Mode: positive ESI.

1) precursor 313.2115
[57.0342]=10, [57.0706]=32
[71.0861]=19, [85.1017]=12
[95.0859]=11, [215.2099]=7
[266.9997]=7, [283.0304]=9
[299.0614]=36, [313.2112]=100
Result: Low-mass fragments fit 95.0859 C7H11+, 85.1017 C6H13+, 71.0861 C5H11+, 57.0706 C4H9+, 57.0342 C3H5O+. Formula: undetermined. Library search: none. The spectrum may be mixed. RT = 10.2 min Energy setting: 40.

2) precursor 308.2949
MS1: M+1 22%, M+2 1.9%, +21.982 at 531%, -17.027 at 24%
[55.0550]=25 <C4H7+>, [67.0549]=23 <C5H7+>
[69.0706]=41 <C5H9+>, [81.0705]=39 <C6H9+>
[83.0861]=30 <C6H11+>, [95.0860]=43 <C7H11+>
[109.1016]=27 <C8H13+>, [273.2580]=28 <C20H33+ (loss of H2O + NH3)>
[291.2684]=59 <C20H35O+ (loss of NH3)>, [308.2951]=100 <precursor>
Result: Likely formula C20H37NO ([M+H]+, ion C20H38NO+). RT = 10.1 min Energy setting: 40.

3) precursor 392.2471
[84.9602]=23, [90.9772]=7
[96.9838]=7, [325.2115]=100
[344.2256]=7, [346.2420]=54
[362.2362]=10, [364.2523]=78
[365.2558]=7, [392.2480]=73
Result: Mass differences fit CO to 364.2523, CH2O2 to 346.2420. Formula: undetermined. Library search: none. The spectrum may be mixed. RT = 10.2 min Energy setting: 40.

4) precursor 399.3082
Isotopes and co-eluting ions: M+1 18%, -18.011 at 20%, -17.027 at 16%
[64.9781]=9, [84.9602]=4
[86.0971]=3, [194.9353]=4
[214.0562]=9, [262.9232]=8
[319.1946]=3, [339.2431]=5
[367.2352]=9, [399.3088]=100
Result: Low-mass fragments fit 86.0971 C5H12N+. Formula: undetermined. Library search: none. RT = 10.1 min Energy setting: 40.

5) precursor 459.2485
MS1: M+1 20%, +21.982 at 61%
[57.0707]=4 <C4H9+>, [69.0706]=4 <C5H9+>
[95.0862]=4 <C7H11+>, [120.9663]=3
[146.9819]=9 <C2H5NaO4P+>, [195.0034]=3 <C3H9NaO6P+>
[300.9785]=3, [313.2728]=5
[339.2892]=6 <C19H40NaO3+>, [459.2484]=100 <precursor>
Result: Likely formula C21H41O7P ([M+Na]+, ion C21H41NaO7P+). Likely class: Glycerophospholipids. RT = 10.2 min Energy setting: 40.

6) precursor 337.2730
[55.0550]=14 <C4H7+>, [64.9781]=23
[67.0549]=27 <C5H7+>, [69.0705]=18 <C5H9+>
[81.0705]=28 <C6H9+>, [95.0860]=26 <C7H11+>
[189.0058]=13, [305.2167]=14
[323.2263]=41, [337.2740]=100 <precursor>
Result: Composition C21H37O3+; not identified further. The spectrum may be mixed. RT = 10.1 min Energy setting: 40.

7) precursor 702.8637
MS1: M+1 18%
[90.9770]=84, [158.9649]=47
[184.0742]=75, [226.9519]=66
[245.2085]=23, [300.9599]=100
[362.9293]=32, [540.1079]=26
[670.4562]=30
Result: Likely salt cluster ion: C10O10F15Na6+. This scan alone may not settle the call. RT = 10.2 min Energy setting: 40.

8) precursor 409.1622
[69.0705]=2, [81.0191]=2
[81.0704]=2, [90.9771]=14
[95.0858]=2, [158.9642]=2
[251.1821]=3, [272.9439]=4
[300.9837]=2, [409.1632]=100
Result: Low-mass fragments fit 95.0858 C7H11+, 81.0704 C6H9+, 69.0705 C5H9+. Formula: undetermined. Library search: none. The spectrum may be mixed. RT = 10.1 min Energy setting: 40.

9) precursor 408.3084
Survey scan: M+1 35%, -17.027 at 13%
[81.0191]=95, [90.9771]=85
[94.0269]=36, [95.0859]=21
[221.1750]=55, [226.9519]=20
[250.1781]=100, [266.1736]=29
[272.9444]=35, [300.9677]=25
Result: Low-mass fragments fit 95.0859 C7H11+. Formula: undetermined. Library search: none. RT = 10.1 min Energy setting: 40.

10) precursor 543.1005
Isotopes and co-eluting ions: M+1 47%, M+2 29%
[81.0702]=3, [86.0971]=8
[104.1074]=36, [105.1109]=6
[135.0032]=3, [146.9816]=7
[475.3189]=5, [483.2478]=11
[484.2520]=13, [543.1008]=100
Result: Low-mass fragments fit 104.1074 C5H14NO+, 86.0971 C5H12N+, 81.0702 C6H9+. Formula: undetermined. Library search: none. RT = 10.2 min Energy setting: 40.

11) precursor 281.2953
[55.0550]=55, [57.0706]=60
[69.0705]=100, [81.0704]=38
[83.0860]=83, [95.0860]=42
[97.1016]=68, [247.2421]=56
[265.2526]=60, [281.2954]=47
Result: Low-mass fragments fit 97.1016 C7H13+, 95.0860 C7H11+, 83.0860 C6H11+, 81.0704 C6H9+, 69.0705 C5H9+, 57.0706 C4H9+, 55.0550 C4H7+. Formula: undetermined. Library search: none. The spectrum may be mixed. RT = 10.2 min Energy setting: 40.

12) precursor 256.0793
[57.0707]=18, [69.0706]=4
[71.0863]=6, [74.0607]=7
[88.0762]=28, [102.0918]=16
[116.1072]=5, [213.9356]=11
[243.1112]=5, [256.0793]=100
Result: Candidate ion formulas, none certain: C15H14NOS+ (score 0.63, explains 64%); C9H15NNaO6+ (score 0.36, explains 64%). The first would be C15H13NOS as [M+H]+. If C15H14NOS+: peaks explained: 74.0607 C3H8NO+, 69.0706 C5H9+. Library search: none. The spectrum may be mixed. RT = 10.2 min Energy setting: 40.

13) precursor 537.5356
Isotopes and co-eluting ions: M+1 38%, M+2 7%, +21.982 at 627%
[57.0707]=2, [71.0863]=2
[281.2952]=28 <C18H37N2+>, [282.2789]=100 <C18H36NO+>
[283.2820]=4, [299.3058]=23 <C18H39N2O+>
[519.5248]=1, [537.5363]=15 <precursor>
Result: Tentatively N-[2-(hexadecanoylamino)ethyl]hexadecanamide, CCCCCCCCCCCCCCCC(=O)NCCNC(=O)CCCCCCCCCCCCCCC or a related isomer (C34H68N2O2, [M+H]+). Likely class: Fatty Acyls. RT = 10.2 min Energy setting: 40.
Candidates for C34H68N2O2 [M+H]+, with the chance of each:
- N-[2-(hexadecanoylamino)ethyl]hexadecanamide, CCCCCCCCCCCCCCCC(=O)NCCNC(=O)CCCCCCCCCCCCCCC 68%
- something else 32%

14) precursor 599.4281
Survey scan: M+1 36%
[67.0547]=1 <C5H7+>, [81.0702]=2 <C6H9+>
[93.0700]=1 <C7H9+>, [95.0856]=1 <C7H11+>
[203.0532]=1 <C6H12NaO6+>, [300.9584]=1
[599.4271]=100 <precursor>
Result: Tentatively Daucosterol, CCC(CCC(C)C1CCC2C3CC=C4CC(OC5OC(CO)C(O)C(O)C5O)CCC4(C)C3CCC12C)C(C)C or a related isomer (C35H60O6, [M+Na]+). This scan alone may not settle the call. RT = 10.2 min Energy setting: 40.
Candidates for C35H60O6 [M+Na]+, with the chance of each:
- Daucosterol, CCC(CCC(C)C1CCC2C3CC=C4CC(OC5OC(CO)C(O)C(O)C5O)CCC4(C)C3CCC12C)C(C)C 21%
- something else 79%

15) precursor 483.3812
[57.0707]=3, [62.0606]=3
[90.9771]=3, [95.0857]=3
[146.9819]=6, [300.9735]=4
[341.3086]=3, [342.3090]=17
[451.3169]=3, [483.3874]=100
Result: Low-mass fragments fit 95.0857 C7H11+, 62.0606 C2H8NO+, 57.0707 C4H9+. Formula: undetermined. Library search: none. The spectrum may be mixed. RT = 10.2 min Energy setting: 40.

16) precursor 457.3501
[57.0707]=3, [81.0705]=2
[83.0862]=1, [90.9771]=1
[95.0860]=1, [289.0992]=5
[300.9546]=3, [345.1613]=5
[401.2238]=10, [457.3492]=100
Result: Low-mass fragments fit 95.0860 C7H11+, 83.0862 C6H11+, 81.0705 C6H9+. Formula: undetermined. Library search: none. The spectrum may be mixed. RT = 10.2 min Energy setting: 40.

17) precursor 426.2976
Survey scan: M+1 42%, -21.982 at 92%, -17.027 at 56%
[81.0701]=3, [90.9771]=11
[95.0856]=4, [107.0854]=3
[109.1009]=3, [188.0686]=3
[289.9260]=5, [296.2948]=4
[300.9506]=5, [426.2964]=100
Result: Low-mass fragments fit 109.1009 C8H13+, 107.0854 C8H11+, 95.0856 C7H11+, 81.0701 C6H9+. Formula: undetermined. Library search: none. RT = 10.2 min Energy setting: 40.

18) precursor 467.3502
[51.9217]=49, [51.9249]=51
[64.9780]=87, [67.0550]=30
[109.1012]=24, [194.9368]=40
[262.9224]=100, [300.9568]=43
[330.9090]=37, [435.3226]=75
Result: Low-mass fragments fit 109.1012 C8H13+, 67.0550 C5H7+. Formula: undetermined. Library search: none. The spectrum may be mixed. RT = 10.1 min Energy setting: 40.

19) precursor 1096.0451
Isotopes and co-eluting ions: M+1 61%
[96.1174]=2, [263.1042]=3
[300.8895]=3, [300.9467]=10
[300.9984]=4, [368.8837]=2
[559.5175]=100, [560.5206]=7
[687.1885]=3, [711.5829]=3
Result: Composition C68H136N4NaO4+; not identified further. This ion alone may not settle the call. Some main peaks are unassigned, so the spectrum may be mixed. RT = 10.2 min Energy setting: 40.

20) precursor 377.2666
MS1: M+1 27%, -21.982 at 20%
[69.0705]=2 <C5H9+>, [81.0704]=1 <C6H9+>
[117.0315]=1 <C6H6NaO+>, [157.1012]=3 <C12H13+>
[159.1172]=1 <C12H15+>, [300.9730]=2
[337.2037]=1, [346.2427]=1
[349.2762]=1, [377.2654]=100 <precursor>
Result: Ion formula probably C21H38NaO4+. This spectrum alone may not be enough to confirm it. RT = 10.1 min Energy setting: 40.

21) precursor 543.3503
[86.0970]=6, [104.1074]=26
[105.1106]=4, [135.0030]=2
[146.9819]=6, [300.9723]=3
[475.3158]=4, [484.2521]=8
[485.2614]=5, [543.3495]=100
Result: Low-mass fragments fit 104.1074 C5H14NO+, 86.0970 C5H12N+. Formula: undetermined. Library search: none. The spectrum may be mixed. RT = 10.2 min Energy setting: 40.

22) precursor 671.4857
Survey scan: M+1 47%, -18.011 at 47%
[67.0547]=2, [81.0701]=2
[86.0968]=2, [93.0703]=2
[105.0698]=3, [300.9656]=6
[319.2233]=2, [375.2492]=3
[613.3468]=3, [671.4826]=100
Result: Low-mass fragments fit 105.0698 C8H9+, 93.0703 C7H9+, 86.0968 C5H12N+, 81.0701 C6H9+, 67.0547 C5H7+. Formula: undetermined. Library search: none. RT = 10.1 min Energy setting: 40.

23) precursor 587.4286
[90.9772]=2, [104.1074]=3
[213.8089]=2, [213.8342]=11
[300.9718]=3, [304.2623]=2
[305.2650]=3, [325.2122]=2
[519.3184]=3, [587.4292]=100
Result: Low-mass fragments fit 104.1074 C5H14NO+. Formula: undetermined. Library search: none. The spectrum may be mixed. RT = 10.1 min Energy setting: 40.

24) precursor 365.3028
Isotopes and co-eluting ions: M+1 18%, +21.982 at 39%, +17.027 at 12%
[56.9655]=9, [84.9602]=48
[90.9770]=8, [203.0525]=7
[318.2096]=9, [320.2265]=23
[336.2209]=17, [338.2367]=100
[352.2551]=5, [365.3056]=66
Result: Ion formula probably C21H42NaO3+. May be an in-source fragment. Some main peaks are unassigned, so the spectrum may be mixed. RT = 10.2 min Energy setting: 40.

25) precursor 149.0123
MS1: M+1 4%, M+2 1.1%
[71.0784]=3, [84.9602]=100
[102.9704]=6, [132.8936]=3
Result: Likely inorganic or metal-containing ion. RT = 10.1 min Energy setting: 40.

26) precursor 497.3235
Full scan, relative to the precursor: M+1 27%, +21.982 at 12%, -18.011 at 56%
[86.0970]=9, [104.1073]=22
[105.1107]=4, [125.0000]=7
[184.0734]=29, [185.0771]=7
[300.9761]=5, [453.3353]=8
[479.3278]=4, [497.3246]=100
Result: Mass differences fit CO2 to 453.3353. Low-mass fragments fit 104.1073 C5H14NO+, 86.0970 C5H12N+. Formula: undetermined. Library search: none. RT = 10.2 min Energy setting: 40.

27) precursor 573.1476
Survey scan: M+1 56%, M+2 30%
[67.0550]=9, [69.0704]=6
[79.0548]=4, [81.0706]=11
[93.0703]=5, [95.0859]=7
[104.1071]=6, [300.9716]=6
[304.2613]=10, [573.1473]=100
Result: Low-mass fragments fit 104.1071 C5H14NO+, 95.0859 C7H11+, 93.0703 C7H9+, 81.0706 C6H9+, 79.0548 C6H7+, 69.0704 C5H9+, 67.0550 C5H7+. Formula: undetermined. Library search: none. RT = 10.1 min Energy setting: 40.

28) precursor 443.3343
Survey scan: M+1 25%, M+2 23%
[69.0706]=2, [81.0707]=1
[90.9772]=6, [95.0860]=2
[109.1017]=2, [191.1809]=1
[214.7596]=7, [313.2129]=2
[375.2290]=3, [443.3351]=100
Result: Low-mass fragments fit 109.1017 C8H13+, 95.0860 C7H11+, 81.0707 C6H9+, 69.0706 C5H9+. Formula: undetermined. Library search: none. RT = 10.2 min Energy setting: 40.

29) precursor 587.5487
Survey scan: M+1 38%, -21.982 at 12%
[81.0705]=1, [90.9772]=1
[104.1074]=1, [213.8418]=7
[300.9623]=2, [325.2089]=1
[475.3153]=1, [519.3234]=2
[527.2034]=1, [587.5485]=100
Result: Low-mass fragments fit 104.1074 C5H14NO+, 81.0705 C6H9+. Formula: undetermined. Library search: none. RT = 10.2 min Energy setting: 40.

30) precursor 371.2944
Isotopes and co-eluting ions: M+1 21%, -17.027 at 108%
[67.0549]=59 <C5H7+>, [73.0474]=31
[81.0705]=70 <C6H9+>, [91.0580]=31
[95.0860]=59 <C7H11+>, [109.1015]=36 <C8H13+>
[123.0442]=72 <C7H7O2+>, [163.0753]=37 <C10H11O2+>
[355.0697]=28, [371.2954]=100 <precursor>
Result: Likely formula C25H38O2 ([M+H]+, ion C25H39O2+). RT = 10.2 min Energy setting: 40.
Candidates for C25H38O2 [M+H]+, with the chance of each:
- 5-[(8Z,11Z,14Z)-nonadeca-8,11,14-trienyl]benzene-1,3-diol, CCCCC=CCC=CCC=CCCCCCCCc1cc(O)cc(O)c1 30%
- something else 70%

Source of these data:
Organism or sample type: Triticum aestivum
Instrument: Thermo Q Exactive HF-X Orbitrap
Run details: method: positive polarity, C18; strain: Zhoumai 22; material: grain; extract: 80% methanol; sample source: wheat grains; cultivar: ZM22
Project: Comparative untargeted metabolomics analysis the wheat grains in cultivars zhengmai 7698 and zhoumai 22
